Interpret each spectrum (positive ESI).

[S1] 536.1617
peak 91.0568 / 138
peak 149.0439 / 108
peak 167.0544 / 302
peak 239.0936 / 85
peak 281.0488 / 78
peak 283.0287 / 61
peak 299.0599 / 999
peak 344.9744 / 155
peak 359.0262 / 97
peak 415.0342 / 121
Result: Reads as siloxane background ion. It comes off at 417 s.

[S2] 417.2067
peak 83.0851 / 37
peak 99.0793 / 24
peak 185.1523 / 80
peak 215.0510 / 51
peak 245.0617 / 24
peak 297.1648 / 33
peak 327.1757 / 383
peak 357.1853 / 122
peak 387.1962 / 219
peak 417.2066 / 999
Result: Ion C18H34NaO9+, likely [M+Na]+ of C18H34O9; structure open. Another ion of the same compound would help confirm this. It comes off at 421 s.
Peak assignments: m/z 417.2066 C18H34NaO9+ precursor | m/z 387.1962 C17H32NaO8+ (loss of CH2O) | m/z 357.1853 C16H30NaO7+ (loss of C2H4O2) | m/z 327.1757 C15H28NaO6+ (loss of C3H6O3) | m/z 297.1648 C14H26NaO5+ | m/z 245.0617 C8H14NaO7+ | m/z 215.0510 C7H12NaO6+ | m/z 185.1523 C11H21O2+ | m/z 99.0793 C6H11O+ | m/z 83.0851 C6H11+

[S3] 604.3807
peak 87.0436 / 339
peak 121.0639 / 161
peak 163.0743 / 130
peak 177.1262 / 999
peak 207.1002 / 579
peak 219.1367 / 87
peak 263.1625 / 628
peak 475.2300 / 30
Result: [M+NH4]+ of C34H50O8, probably Cc1cc(CCC(=O)OCCOCCOCCOC(=O)CCc2cc(C)c(O)c(C(C)(C)C)c2)cc(C(C)(C)C)c1O. It comes off at 423 s.
Chance of each structure for C34H50O8 [M+NH4]+: Cc1cc(CCC(=O)OCCOCCOCCOC(=O)CCc2cc(C)c(O)c(C(C)(C)C)c2)cc(C(C)(C)C)c1O (0.85) | not listed (0.15)
Peak assignments: m/z 263.1625 C16H23O3+ from *CCOC(=O)CCc1cc(C)c(O)c(C(C)(C)C)c1 | m/z 219.1367 C14H19O2+ from *C(=O)CCc1cc(C)c(O)c(C(C)(C)C)c1 | m/z 207.1002 C12H15O3+ | m/z 177.1262 C12H17O+ from *Cc1cc(C)c(O)c(C(C)(C)C)c1 | m/z 163.0743 C10H11O2+ | m/z 121.0639 C8H9O+ | m/z 87.0436 C4H7O2+

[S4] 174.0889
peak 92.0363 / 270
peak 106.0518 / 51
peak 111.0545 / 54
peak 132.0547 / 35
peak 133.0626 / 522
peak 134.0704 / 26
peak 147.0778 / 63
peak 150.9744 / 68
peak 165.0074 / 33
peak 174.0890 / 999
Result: Precursor loses HCN to 147.0778. No formula scored well. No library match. It comes off at 419 s.

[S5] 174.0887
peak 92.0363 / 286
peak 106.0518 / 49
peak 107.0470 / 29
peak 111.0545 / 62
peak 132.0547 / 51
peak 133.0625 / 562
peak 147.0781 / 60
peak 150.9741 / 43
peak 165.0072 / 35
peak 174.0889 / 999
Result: Precursor loses HCN to 147.0781. No formula scored well. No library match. It comes off at 430 s.

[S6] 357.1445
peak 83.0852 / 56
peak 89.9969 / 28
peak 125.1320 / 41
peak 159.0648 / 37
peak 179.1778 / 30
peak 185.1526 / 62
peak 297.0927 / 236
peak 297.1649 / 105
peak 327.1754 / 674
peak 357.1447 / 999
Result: No formula scored well. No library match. It comes off at 432 s.

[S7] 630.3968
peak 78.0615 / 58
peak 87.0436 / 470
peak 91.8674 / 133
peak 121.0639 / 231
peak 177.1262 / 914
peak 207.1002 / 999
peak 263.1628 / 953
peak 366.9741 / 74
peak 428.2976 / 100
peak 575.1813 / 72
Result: Ion formula probably C36H56NO8+. It comes off at 422 s.
Peak assignments: m/z 428.2976 C23H42NO6+ | m/z 263.1628 C16H23O3+ | m/z 207.1002 C12H15O3+ | m/z 177.1262 C12H17O+ | m/z 121.0639 C8H9O+ | m/z 87.0436 C4H7O2+

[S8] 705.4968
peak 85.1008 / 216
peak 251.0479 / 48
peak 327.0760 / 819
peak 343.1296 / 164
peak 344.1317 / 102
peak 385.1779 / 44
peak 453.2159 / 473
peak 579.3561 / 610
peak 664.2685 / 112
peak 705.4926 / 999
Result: Ion formula probably C45H70O4P+. It comes off at 425 s.
Chance of each structure for C45H69O4P [M+H]+: tris(2-nonylphenyl) phosphate, CCCCCCCCCc1ccccc1OP(=O)(Oc1ccccc1CCCCCCCCC)Oc1ccccc1CCCCCCCCC (0.09) | tris[2-(7-methyloctyl)phenyl] phosphate, CC(C)CCCCCCc1ccccc1OP(=O)(Oc1ccccc1CCCCCCC(C)C)Oc1ccccc1CCCCCCC(C)C (0.07) | tris(4-nonylphenyl) phosphate, CCCCCCCCCc1ccc(OP(=O)(Oc2ccc(CCCCCCCCC)cc2)Oc2ccc(CCCCCCCCC)cc2)cc1 (0.07) | CCCCCCC(C)(C)c1ccc(OP(=O)(Oc2ccc(C(C)(C)CCCCCC)cc2)Oc2ccc(C(C)(C)CCCCCC)cc2)cc1 (in silico) (0.04) | not listed (0.73)
Peak assignments: m/z 705.4926 C45H70O4P+ precursor | m/z 579.3561 C36H52O4P+ | m/z 453.2159 C27H34O4P+ | m/z 327.0760 C18H16O4P+ | m/z 85.1008 C6H13+

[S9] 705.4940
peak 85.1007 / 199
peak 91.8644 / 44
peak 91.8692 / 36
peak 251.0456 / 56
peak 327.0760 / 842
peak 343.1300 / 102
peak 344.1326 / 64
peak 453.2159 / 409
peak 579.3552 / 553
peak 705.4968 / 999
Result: Ion formula probably C45H70O4P+. It comes off at 420 s.
Chance of each structure for C45H69O4P [M+H]+: tris(2-nonylphenyl) phosphate, CCCCCCCCCc1ccccc1OP(=O)(Oc1ccccc1CCCCCCCCC)Oc1ccccc1CCCCCCCCC (0.09) | tris[2-(7-methyloctyl)phenyl] phosphate, CC(C)CCCCCCc1ccccc1OP(=O)(Oc1ccccc1CCCCCCC(C)C)Oc1ccccc1CCCCCCC(C)C (0.07) | tris(4-nonylphenyl) phosphate, CCCCCCCCCc1ccc(OP(=O)(Oc2ccc(CCCCCCCCC)cc2)Oc2ccc(CCCCCCCCC)cc2)cc1 (0.07) | CCCCCCC(C)(C)c1ccc(OP(=O)(Oc2ccc(C(C)(C)CCCCCC)cc2)Oc2ccc(C(C)(C)CCCCCC)cc2)cc1 (in silico) (0.04) | not listed (0.73)
Peak assignments: m/z 705.4968 C45H70O4P+ precursor | m/z 579.3552 C36H52O4P+ | m/z 453.2159 C27H34O4P+ | m/z 327.0760 C18H16O4P+ | m/z 251.0456 C12H12O4P+ | m/z 85.1007 C6H13+

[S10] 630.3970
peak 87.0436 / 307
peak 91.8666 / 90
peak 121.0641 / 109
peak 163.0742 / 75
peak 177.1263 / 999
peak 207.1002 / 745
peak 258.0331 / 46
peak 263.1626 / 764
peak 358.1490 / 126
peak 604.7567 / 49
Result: Ion formula probably C36H56NO8+. It comes off at 416 s.
Peak assignments: m/z 263.1626 C16H23O3+ | m/z 207.1002 C12H15O3+ | m/z 177.1263 C12H17O+ | m/z 163.0742 C10H11O2+ | m/z 121.0641 C8H9O+ | m/z 87.0436 C4H7O2+

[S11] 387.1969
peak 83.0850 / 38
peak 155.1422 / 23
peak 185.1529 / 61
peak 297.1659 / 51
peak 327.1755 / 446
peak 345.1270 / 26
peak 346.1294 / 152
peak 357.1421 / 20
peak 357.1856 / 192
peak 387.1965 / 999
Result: Ion formula probably C17H32NaO8+. It comes off at 422 s.
Peak assignments: m/z 387.1965 C17H32NaO8+ precursor | m/z 357.1856 C16H30NaO7+ (loss of CH2O) | m/z 327.1755 C15H28NaO6+ (loss of C2H4O2) | m/z 297.1659 C14H26NaO5+ (loss of C3H6O3) | m/z 185.1529 C11H21O2+ | m/z 155.1422 C10H19O+ | m/z 83.0850 C6H11+

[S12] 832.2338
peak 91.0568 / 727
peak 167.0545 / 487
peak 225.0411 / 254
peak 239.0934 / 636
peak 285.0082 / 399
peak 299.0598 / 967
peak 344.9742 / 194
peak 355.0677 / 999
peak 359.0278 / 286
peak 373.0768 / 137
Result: Reads as siloxane background ion. It comes off at 430 s.

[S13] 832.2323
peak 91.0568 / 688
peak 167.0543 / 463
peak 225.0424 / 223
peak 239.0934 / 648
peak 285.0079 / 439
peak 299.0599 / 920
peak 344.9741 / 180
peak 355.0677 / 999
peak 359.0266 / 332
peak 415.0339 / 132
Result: Reads as siloxane background ion. It comes off at 424 s.

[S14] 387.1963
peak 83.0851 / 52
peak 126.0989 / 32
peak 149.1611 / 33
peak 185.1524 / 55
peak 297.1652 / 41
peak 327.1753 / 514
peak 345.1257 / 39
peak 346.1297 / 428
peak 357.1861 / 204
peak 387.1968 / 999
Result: Ion C17H32NaO8+, likely [M+Na]+ of C17H32O8; structure open. Another ion of the same compound would help confirm this. It comes off at 433 s.
Peak assignments: m/z 387.1968 C17H32NaO8+ precursor | m/z 357.1861 C16H30NaO7+ (loss of CH2O) | m/z 327.1753 C15H28NaO6+ (loss of C2H4O2) | m/z 297.1652 C14H26NaO5+ (loss of C3H6O3) | m/z 185.1524 C11H21O2+ | m/z 83.0851 C6H11+

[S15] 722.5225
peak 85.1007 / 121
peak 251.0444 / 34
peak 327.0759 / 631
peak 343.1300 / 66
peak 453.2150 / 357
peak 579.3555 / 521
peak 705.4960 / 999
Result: Ion formula probably C45H73NO4P+. It comes off at 426 s.
Chance of each structure for C45H69O4P [M+NH4]+: tris(4-nonylphenyl) phosphate, CCCCCCCCCc1ccc(OP(=O)(Oc2ccc(CCCCCCCCC)cc2)Oc2ccc(CCCCCCCCC)cc2)cc1 (0.20) | tris(2-nonylphenyl) phosphate, CCCCCCCCCc1ccccc1OP(=O)(Oc1ccccc1CCCCCCCCC)Oc1ccccc1CCCCCCCCC (0.05) | (3-nonylphenyl) bis(4-nonylphenyl) phosphate, CCCCCCCCCc1ccc(OP(=O)(Oc2ccc(CCCCCCCCC)cc2)Oc2cccc(CCCCCCCCC)c2)cc1 (0.03) | CC(C)CCCCCCc1ccc(OP(=O)(Oc2ccc(CCCCCCC(C)C)cc2)Oc2ccc(CCCCCCC(C)C)cc2)cc1 (in silico) (0.03) | not listed (0.69)
Peak assignments: m/z 705.4960 C45H70O4P+ (loss of NH3) | m/z 579.3555 C36H52O4P+ | m/z 453.2150 C27H34O4P+ | m/z 327.0759 C18H16O4P+ | m/z 85.1007 C6H13+

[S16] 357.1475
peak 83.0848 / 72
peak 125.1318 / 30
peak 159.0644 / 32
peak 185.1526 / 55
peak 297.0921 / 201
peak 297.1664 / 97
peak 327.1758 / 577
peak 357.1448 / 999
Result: No formula scored well. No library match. It comes off at 436 s.

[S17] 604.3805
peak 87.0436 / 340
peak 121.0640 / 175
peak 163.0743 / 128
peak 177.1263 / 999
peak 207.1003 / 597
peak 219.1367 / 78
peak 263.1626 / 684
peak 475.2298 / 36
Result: [M+NH4]+ of C34H50O8, probably Cc1cc(CCC(=O)OCCOCCOCCOC(=O)CCc2cc(C)c(O)c(C(C)(C)C)c2)cc(C(C)(C)C)c1O. Likely class: Benzene and substituted derivatives. It comes off at 418 s.
Chance of each structure for C34H50O8 [M+NH4]+: Cc1cc(CCC(=O)OCCOCCOCCOC(=O)CCc2cc(C)c(O)c(C(C)(C)C)c2)cc(C(C)(C)C)c1O (0.85) | not listed (0.15)
Peak assignments: m/z 263.1626 C16H23O3+ from *CCOC(=O)CCc1cc(C)c(O)c(C(C)(C)C)c1 | m/z 219.1367 C14H19O2+ from *C(=O)CCc1cc(C)c(O)c(C(C)(C)C)c1 | m/z 207.1003 C12H15O3+ | m/z 177.1263 C12H17O+ from *Cc1cc(C)c(O)c(C(C)(C)C)c1 | m/z 163.0743 C10H11O2+ | m/z 121.0640 C8H9O+ | m/z 87.0436 C4H7O2+

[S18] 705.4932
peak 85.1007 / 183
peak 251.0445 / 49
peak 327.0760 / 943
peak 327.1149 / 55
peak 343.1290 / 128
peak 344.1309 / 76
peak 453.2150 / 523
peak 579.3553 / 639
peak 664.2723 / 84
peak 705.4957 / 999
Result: Ion formula probably C45H70O4P+. It comes off at 431 s.
Chance of each structure for C45H69O4P [M+H]+: tris(2-nonylphenyl) phosphate, CCCCCCCCCc1ccccc1OP(=O)(Oc1ccccc1CCCCCCCCC)Oc1ccccc1CCCCCCCCC (0.09) | tris[2-(7-methyloctyl)phenyl] phosphate, CC(C)CCCCCCc1ccccc1OP(=O)(Oc1ccccc1CCCCCCC(C)C)Oc1ccccc1CCCCCCC(C)C (0.07) | tris(4-nonylphenyl) phosphate, CCCCCCCCCc1ccc(OP(=O)(Oc2ccc(CCCCCCCCC)cc2)Oc2ccc(CCCCCCCCC)cc2)cc1 (0.07) | CCCCCCC(C)(C)c1ccc(OP(=O)(Oc2ccc(C(C)(C)CCCCCC)cc2)Oc2ccc(C(C)(C)CCCCCC)cc2)cc1 (in silico) (0.04) | not listed (0.73)
Peak assignments: m/z 705.4957 C45H70O4P+ precursor | m/z 579.3553 C36H52O4P+ | m/z 453.2150 C27H34O4P+ | m/z 327.0760 C18H16O4P+ | m/z 251.0445 C12H12O4P+ | m/z 85.1007 C6H13+

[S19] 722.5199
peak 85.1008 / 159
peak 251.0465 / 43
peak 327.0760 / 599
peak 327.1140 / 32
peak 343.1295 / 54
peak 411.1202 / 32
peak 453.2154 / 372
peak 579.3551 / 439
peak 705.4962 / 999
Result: Ion formula probably C45H73NO4P+. It comes off at 428 s.
Chance of each structure for C45H69O4P [M+NH4]+: tris(4-nonylphenyl) phosphate, CCCCCCCCCc1ccc(OP(=O)(Oc2ccc(CCCCCCCCC)cc2)Oc2ccc(CCCCCCCCC)cc2)cc1 (0.20) | tris(2-nonylphenyl) phosphate, CCCCCCCCCc1ccccc1OP(=O)(Oc1ccccc1CCCCCCCCC)Oc1ccccc1CCCCCCCCC (0.05) | (3-nonylphenyl) bis(4-nonylphenyl) phosphate, CCCCCCCCCc1ccc(OP(=O)(Oc2ccc(CCCCCCCCC)cc2)Oc2cccc(CCCCCCCCC)c2)cc1 (0.03) | CC(C)CCCCCCc1ccc(OP(=O)(Oc2ccc(CCCCCCC(C)C)cc2)Oc2ccc(CCCCCCC(C)C)cc2)cc1 (in silico) (0.03) | not listed (0.69)
Peak assignments: m/z 705.4962 C45H70O4P+ (loss of NH3) | m/z 579.3551 C36H52O4P+ | m/z 453.2154 C27H34O4P+ | m/z 327.0760 C18H16O4P+ | m/z 85.1008 C6H13+

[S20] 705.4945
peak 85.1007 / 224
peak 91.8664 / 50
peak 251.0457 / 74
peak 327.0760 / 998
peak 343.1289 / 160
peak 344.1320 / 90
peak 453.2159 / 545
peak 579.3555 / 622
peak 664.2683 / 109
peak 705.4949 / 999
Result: Ion formula probably C45H70O4P+. It comes off at 426 s.
Chance of each structure for C45H69O4P [M+H]+: tris(2-nonylphenyl) phosphate, CCCCCCCCCc1ccccc1OP(=O)(Oc1ccccc1CCCCCCCCC)Oc1ccccc1CCCCCCCCC (0.09) | tris[2-(7-methyloctyl)phenyl] phosphate, CC(C)CCCCCCc1ccccc1OP(=O)(Oc1ccccc1CCCCCCC(C)C)Oc1ccccc1CCCCCCC(C)C (0.07) | tris(4-nonylphenyl) phosphate, CCCCCCCCCc1ccc(OP(=O)(Oc2ccc(CCCCCCCCC)cc2)Oc2ccc(CCCCCCCCC)cc2)cc1 (0.07) | CCCCCCC(C)(C)c1ccc(OP(=O)(Oc2ccc(C(C)(C)CCCCCC)cc2)Oc2ccc(C(C)(C)CCCCCC)cc2)cc1 (in silico) (0.04) | not listed (0.73)
Peak assignments: m/z 705.4949 C45H70O4P+ precursor | m/z 579.3555 C36H52O4P+ | m/z 453.2159 C27H34O4P+ | m/z 327.0760 C18H16O4P+ | m/z 251.0457 C12H12O4P+ | m/z 85.1007 C6H13+

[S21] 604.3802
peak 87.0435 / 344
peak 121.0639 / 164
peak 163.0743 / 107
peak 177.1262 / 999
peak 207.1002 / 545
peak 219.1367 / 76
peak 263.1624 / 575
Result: [M+NH4]+ of C34H50O8, probably Cc1cc(CCC(=O)OCCOCCOCCOC(=O)CCc2cc(C)c(O)c(C(C)(C)C)c2)cc(C(C)(C)C)c1O. It comes off at 434 s.
Chance of each structure for C34H50O8 [M+NH4]+: Cc1cc(CCC(=O)OCCOCCOCCOC(=O)CCc2cc(C)c(O)c(C(C)(C)C)c2)cc(C(C)(C)C)c1O (0.85) | not listed (0.15)
Peak assignments: m/z 263.1624 C16H23O3+ from *CCOC(=O)CCc1cc(C)c(O)c(C(C)(C)C)c1 | m/z 219.1367 C14H19O2+ from *C(=O)CCc1cc(C)c(O)c(C(C)(C)C)c1 | m/z 207.1002 C12H15O3+ | m/z 177.1262 C12H17O+ from *Cc1cc(C)c(O)c(C(C)(C)C)c1 | m/z 163.0743 C10H11O2+ | m/z 121.0639 C8H9O+ | m/z 87.0435 C4H7O2+

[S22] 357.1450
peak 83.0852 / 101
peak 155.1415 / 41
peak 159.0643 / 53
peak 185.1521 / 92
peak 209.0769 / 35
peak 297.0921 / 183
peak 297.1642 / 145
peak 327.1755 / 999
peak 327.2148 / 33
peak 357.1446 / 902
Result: No formula scored well. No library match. It comes off at 420 s.

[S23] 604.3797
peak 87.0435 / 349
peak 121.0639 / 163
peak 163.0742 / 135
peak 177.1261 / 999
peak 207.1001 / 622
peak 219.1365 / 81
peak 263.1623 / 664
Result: [M+NH4]+ of C34H50O8, probably Cc1cc(CCC(=O)OCCOCCOCCOC(=O)CCc2cc(C)c(O)c(C(C)(C)C)c2)cc(C(C)(C)C)c1O. It comes off at 429 s.
Chance of each structure for C34H50O8 [M+NH4]+: Cc1cc(CCC(=O)OCCOCCOCCOC(=O)CCc2cc(C)c(O)c(C(C)(C)C)c2)cc(C(C)(C)C)c1O (0.85) | not listed (0.15)
Peak assignments: m/z 263.1623 C16H23O3+ from *CCOC(=O)CCc1cc(C)c(O)c(C(C)(C)C)c1 | m/z 219.1365 C14H19O2+ from *C(=O)CCc1cc(C)c(O)c(C(C)(C)C)c1 | m/z 207.1001 C12H15O3+ | m/z 177.1261 C12H17O+ from *Cc1cc(C)c(O)c(C(C)(C)C)c1 | m/z 163.0742 C10H11O2+ | m/z 121.0639 C8H9O+ | m/z 87.0435 C4H7O2+

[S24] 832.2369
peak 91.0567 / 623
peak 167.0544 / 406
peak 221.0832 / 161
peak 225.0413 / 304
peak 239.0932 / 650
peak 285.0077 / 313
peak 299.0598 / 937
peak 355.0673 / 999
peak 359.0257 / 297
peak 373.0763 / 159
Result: Reads as siloxane background ion. It comes off at 419 s.

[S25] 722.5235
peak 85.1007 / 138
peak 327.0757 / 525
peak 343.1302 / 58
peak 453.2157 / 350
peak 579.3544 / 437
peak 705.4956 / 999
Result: Ion formula probably C45H73NO4P+. It comes off at 432 s.
Chance of each structure for C45H69O4P [M+NH4]+: tris(4-nonylphenyl) phosphate, CCCCCCCCCc1ccc(OP(=O)(Oc2ccc(CCCCCCCCC)cc2)Oc2ccc(CCCCCCCCC)cc2)cc1 (0.20) | tris(2-nonylphenyl) phosphate, CCCCCCCCCc1ccccc1OP(=O)(Oc1ccccc1CCCCCCCCC)Oc1ccccc1CCCCCCCCC (0.05) | (3-nonylphenyl) bis(4-nonylphenyl) phosphate, CCCCCCCCCc1ccc(OP(=O)(Oc2ccc(CCCCCCCCC)cc2)Oc2cccc(CCCCCCCCC)c2)cc1 (0.03) | CC(C)CCCCCCc1ccc(OP(=O)(Oc2ccc(CCCCCCC(C)C)cc2)Oc2ccc(CCCCCCC(C)C)cc2)cc1 (in silico) (0.03) | not listed (0.69)
Peak assignments: m/z 705.4956 C45H70O4P+ (loss of NH3) | m/z 579.3544 C36H52O4P+ | m/z 453.2157 C27H34O4P+ | m/z 327.0757 C18H16O4P+ | m/z 85.1007 C6H13+

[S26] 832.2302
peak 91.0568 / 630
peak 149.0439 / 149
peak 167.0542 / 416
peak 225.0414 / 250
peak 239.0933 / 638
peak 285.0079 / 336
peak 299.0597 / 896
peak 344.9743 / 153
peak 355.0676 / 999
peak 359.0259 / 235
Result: Reads as siloxane background ion. It comes off at 422 s.

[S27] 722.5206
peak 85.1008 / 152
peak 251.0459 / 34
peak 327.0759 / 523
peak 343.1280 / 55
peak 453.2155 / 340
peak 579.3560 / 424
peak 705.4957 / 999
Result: Ion formula probably C45H73NO4P+. It comes off at 434 s.
Chance of each structure for C45H69O4P [M+NH4]+: tris(4-nonylphenyl) phosphate, CCCCCCCCCc1ccc(OP(=O)(Oc2ccc(CCCCCCCCC)cc2)Oc2ccc(CCCCCCCCC)cc2)cc1 (0.20) | tris(2-nonylphenyl) phosphate, CCCCCCCCCc1ccccc1OP(=O)(Oc1ccccc1CCCCCCCCC)Oc1ccccc1CCCCCCCCC (0.05) | (3-nonylphenyl) bis(4-nonylphenyl) phosphate, CCCCCCCCCc1ccc(OP(=O)(Oc2ccc(CCCCCCCCC)cc2)Oc2cccc(CCCCCCCCC)c2)cc1 (0.03) | CC(C)CCCCCCc1ccc(OP(=O)(Oc2ccc(CCCCCCC(C)C)cc2)Oc2ccc(CCCCCCC(C)C)cc2)cc1 (in silico) (0.03) | not listed (0.69)
Peak assignments: m/z 705.4957 C45H70O4P+ (loss of NH3) | m/z 579.3560 C36H52O4P+ | m/z 453.2155 C27H34O4P+ | m/z 327.0759 C18H16O4P+ | m/z 85.1008 C6H13+

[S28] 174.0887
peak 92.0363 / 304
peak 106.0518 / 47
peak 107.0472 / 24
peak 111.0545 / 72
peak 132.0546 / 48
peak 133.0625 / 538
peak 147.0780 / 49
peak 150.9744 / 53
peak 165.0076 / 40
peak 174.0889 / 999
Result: No formula scored well. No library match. It comes off at 425 s.

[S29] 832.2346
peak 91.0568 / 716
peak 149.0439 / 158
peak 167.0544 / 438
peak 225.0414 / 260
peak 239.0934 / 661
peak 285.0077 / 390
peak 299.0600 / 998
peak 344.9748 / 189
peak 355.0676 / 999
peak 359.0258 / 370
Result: Reads as siloxane background ion. It comes off at 431 s.

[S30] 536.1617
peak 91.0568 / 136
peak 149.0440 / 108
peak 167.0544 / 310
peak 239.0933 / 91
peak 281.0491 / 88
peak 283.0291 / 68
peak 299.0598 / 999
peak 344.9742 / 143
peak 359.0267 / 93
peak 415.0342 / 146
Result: Reads as siloxane background ion. It comes off at 423 s.

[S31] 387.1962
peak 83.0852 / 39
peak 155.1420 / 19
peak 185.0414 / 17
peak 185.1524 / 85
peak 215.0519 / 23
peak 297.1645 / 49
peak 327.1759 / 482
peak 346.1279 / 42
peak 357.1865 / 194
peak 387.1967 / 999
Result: Ion formula probably C17H32NaO8+. It comes off at 415 s.
Peak assignments: m/z 387.1967 C17H32NaO8+ precursor | m/z 357.1865 C16H30NaO7+ (loss of CH2O) | m/z 327.1759 C15H28NaO6+ (loss of C2H4O2) | m/z 297.1645 C14H26NaO5+ (loss of C3H6O3) | m/z 215.0519 C7H12NaO6+ | m/z 185.1524 C11H21O2+ | m/z 83.0852 C6H11+

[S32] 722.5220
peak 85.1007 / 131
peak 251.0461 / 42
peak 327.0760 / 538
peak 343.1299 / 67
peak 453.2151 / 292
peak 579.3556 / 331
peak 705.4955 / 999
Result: Ion formula probably C45H73NO4P+. It comes off at 420 s.
Chance of each structure for C45H69O4P [M+NH4]+: tris(4-nonylphenyl) phosphate, CCCCCCCCCc1ccc(OP(=O)(Oc2ccc(CCCCCCCCC)cc2)Oc2ccc(CCCCCCCCC)cc2)cc1 (0.20) | tris(2-nonylphenyl) phosphate, CCCCCCCCCc1ccccc1OP(=O)(Oc1ccccc1CCCCCCCCC)Oc1ccccc1CCCCCCCCC (0.05) | (3-nonylphenyl) bis(4-nonylphenyl) phosphate, CCCCCCCCCc1ccc(OP(=O)(Oc2ccc(CCCCCCCCC)cc2)Oc2cccc(CCCCCCCCC)c2)cc1 (0.03) | CC(C)CCCCCCc1ccc(OP(=O)(Oc2ccc(CCCCCCC(C)C)cc2)Oc2ccc(CCCCCCC(C)C)cc2)cc1 (in silico) (0.03) | not listed (0.69)
Peak assignments: m/z 705.4955 C45H70O4P+ (loss of NH3) | m/z 579.3556 C36H52O4P+ | m/z 453.2151 C27H34O4P+ | m/z 327.0760 C18H16O4P+ | m/z 251.0461 C12H12O4P+ | m/z 85.1007 C6H13+

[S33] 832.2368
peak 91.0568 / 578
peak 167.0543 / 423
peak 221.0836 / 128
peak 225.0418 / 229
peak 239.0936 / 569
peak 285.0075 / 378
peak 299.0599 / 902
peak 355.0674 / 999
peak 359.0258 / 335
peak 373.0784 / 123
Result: Reads as siloxane background ion. It comes off at 430 s.

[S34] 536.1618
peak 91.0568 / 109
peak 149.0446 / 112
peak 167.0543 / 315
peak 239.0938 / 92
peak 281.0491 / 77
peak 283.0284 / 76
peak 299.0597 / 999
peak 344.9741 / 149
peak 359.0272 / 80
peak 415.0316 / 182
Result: Reads as siloxane background ion. It comes off at 434 s.

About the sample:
MS platform: Q Exactive
Run type: blank
Project: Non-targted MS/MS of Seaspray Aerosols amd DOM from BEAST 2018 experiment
